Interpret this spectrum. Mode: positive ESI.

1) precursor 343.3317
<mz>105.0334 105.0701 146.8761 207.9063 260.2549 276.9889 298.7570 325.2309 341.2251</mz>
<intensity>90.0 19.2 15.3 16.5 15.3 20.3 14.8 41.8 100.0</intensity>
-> Best ion formula, uncertain: C20H43N2O2+. This scan alone may not settle the call. Eluted at 12.5 min.

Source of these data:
Species: Homo sapiens
MS platform: LTQ Orbitrap Velos
Time: 3 hours
Treatment: MERS-CoV expressing RFP infection
Material: Calu-3 2B4 cells
Method: lipidomics, positive mode
Title: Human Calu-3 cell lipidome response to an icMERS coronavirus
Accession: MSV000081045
